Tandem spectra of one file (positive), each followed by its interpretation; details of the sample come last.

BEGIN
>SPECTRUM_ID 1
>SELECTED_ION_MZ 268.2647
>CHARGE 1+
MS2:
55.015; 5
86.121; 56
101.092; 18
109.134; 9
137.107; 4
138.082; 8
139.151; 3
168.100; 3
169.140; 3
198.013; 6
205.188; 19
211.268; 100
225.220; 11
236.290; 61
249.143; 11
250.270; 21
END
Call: Ion formula probably C17H34NO+. This scan alone may not settle the call. Much of the strong signal is not assigned to this ion. RT = 6.5 min

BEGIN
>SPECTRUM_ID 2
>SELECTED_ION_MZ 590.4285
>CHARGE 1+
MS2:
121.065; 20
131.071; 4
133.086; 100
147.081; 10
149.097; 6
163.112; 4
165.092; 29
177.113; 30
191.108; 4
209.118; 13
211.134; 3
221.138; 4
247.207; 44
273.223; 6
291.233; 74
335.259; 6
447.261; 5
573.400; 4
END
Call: Tentatively CCCCCCCCCc1ccc(OCCOCCOCCOCCOCCOCCOCCOCCO)cc1 or a related isomer (C31H56O9, [M+NH4]+). Confidence 0.52. RT = 6.7 min.
Peak assignments: 447.261 = C22H39O9+; 291.233 = C19H31O2+; 273.223 = C19H29O+; 247.207 = C17H27O+; 209.118 = C12H17O3+; 165.092 = C10H13O2+; 149.097 = C10H13O+; 147.081 = C10H11O+; 131.071 = C6H11O3+; 121.065 = C8H9O+
Ranked candidates for C31H56O9 [M+NH4]+: CCCCCCCCCc1ccc(OCCOCCOCCOCCOCCOCCOCCOCCO)cc1, p=40%; CCCCCCC(C)(C)c1ccc(OCCOCCOCCOCCOCCOCCOCCOCCO)cc1, p=8%; CCCCC(CCCC)c1ccc(OCCOCCOCCOCCOCCOCCOCCOCCO)cc1, p=4%; CCC(C)CCC(CC)c1ccc(OCCOCCOCCOCCOCCOCCOCCOCCO)cc1, p=4%; other, p=44%

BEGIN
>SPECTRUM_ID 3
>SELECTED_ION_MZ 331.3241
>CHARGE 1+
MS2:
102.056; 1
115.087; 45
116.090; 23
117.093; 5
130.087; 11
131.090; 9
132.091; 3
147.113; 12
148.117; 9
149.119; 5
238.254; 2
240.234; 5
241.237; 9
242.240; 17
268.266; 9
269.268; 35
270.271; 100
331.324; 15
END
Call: Small ions: 130.087 C6H12NO2+, 115.087 C5H11N2O+. RT = 6.7 min

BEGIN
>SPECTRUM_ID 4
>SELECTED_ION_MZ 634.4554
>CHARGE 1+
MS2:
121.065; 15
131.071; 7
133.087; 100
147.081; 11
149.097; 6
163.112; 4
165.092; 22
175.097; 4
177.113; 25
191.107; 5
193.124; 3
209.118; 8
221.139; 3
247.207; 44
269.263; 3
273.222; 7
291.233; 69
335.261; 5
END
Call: Tentatively Nonoxynol-9, CCCCCCCCCc1ccc(OCCOCCOCCOCCOCCOCCOCCOCCOCCO)cc1 (C33H60O10, [M+NH4]+). Confidence 0.52. RT = 6.7 min.
Peak assignments: 335.261 = C21H35O3+; 291.233 = C19H31O2+; 273.222 = C19H29O+; 247.207 = C17H27O+; 209.118 = C12H17O3+; 191.107 = C12H15O2+; 177.113 = C8H17O4+; 175.097 = C8H15O4+; 165.092 = C10H13O2+; 149.097 = C10H13O+; 147.081 = C10H11O+; 133.087 = C6H13O3+; 131.071 = C6H11O3+; 121.065 = C8H9O+
Ranked candidates for C33H60O10 [M+NH4]+: Nonoxynol-9, CCCCCCCCCc1ccc(OCCOCCOCCOCCOCCOCCOCCOCCOCCO)cc1, p=52%; CCC(C)CCC(CC)c1ccc(OCCOCCOCCOCCOCCOCCOCCOCCOCCO)cc1, p=7%; CCC(C)CC(C)(CC)c1ccc(OCCOCCOCCOCCOCCOCCOCCOCCOCCO)cc1, p=6%; CCCCCCC(C)(C)c1ccc(OCCOCCOCCOCCOCCOCCOCCOCCOCCO)cc1, p=5%; other, p=30%

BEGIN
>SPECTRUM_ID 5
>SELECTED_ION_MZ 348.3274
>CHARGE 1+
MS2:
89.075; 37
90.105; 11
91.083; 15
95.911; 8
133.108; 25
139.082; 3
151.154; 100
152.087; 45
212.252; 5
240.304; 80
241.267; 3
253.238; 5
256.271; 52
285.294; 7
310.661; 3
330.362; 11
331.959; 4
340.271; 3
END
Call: Ion formula probably C23H42NO+. This scan alone may not settle the call. Much of the strong signal is not assigned to this ion. RT = 6.6 min

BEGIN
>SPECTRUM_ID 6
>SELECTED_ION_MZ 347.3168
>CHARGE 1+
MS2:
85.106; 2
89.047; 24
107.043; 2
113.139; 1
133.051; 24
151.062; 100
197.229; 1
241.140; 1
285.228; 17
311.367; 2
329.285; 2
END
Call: Composition C20H43O4+; not identified further. This scan alone may not settle the call. Much of the strong signal is not assigned to this ion. RT = 6.8 min

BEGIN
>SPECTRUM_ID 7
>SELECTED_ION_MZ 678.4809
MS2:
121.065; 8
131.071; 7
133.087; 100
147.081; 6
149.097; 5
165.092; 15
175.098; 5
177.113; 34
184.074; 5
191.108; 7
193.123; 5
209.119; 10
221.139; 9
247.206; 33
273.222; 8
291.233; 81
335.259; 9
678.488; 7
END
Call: Tentatively CCCCCCCCCc1ccc(OCCOCCOCCOCCOCCOCCOCCOCCOCCOCCO)cc1 or a related isomer (C35H64O11, [M+NH4]+). Confidence 0.52. RT = 6.7 min.
Peak assignments: 678.488 = precursor; 335.259 = C21H35O3+; 291.233 = C19H31O2+; 273.222 = C19H29O+; 247.206 = C17H27O+; 221.139 = C10H21O5+; 209.119 = C12H17O3+; 193.123 = C12H17O2+; 191.108 = C12H15O2+; 177.113 = C8H17O4+; 175.098 = C8H15O4+; 165.092 = C10H13O2+; 149.097 = C10H13O+; 147.081 = C10H11O+; 133.087 = C6H13O3+; 131.071 = C6H11O3+; 121.065 = C8H9O+
Ranked candidates for C35H64O11 [M+NH4]+: CCCCCCCCCc1ccc(OCCOCCOCCOCCOCCOCCOCCOCCOCCOCCO)cc1, p=34%; CC(C)CC(C)CC(C)c1ccc(OCCOCCOCCOCCOCCOCCOCCOCCOCCOCCO)cc1, p=6%; CCC(C)CCC(CC)c1ccc(OCCOCCOCCOCCOCCOCCOCCOCCOCCOCCO)cc1, p=6%; CCCCCCC(C)(C)c1ccc(OCCOCCOCCOCCOCCOCCOCCOCCOCCOCCO)cc1, p=4%; CC(C)CCCCCCc1ccc(OCCOCCOCCOCCOCCOCCOCCOCCOCCOCCO)cc1, p=3%; other, p=47%

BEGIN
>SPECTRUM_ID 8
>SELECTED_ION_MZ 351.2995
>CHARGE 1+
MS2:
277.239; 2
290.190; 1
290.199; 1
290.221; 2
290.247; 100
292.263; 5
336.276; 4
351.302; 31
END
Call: Ion formula probably C19H40N2NaO2+. Class: Fatty Acyls. Confidence 0.68. RT = 6.6 min.
Peak assignments: 351.302 = precursor; 292.263 = C17H35NNaO+; 290.247 = C17H33NNaO+
Ranked candidates for C19H40N2O2 [M+Na]+: N,N-dimethyl-3-(tetradecanoylamino)propan-1-amine oxide, CCCCCCCCCCCCCC(=O)NCCC[N+](C)(C)[O-], p=30%; other, p=70%

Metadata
Organism: Homo sapiens
Mass spectrometer: LTQ Orbitrap Velos
Preparation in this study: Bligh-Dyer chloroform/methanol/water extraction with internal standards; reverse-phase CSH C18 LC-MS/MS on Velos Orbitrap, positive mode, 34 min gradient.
Material: cells
Strain: HEK293T
Time: 48 h
Study: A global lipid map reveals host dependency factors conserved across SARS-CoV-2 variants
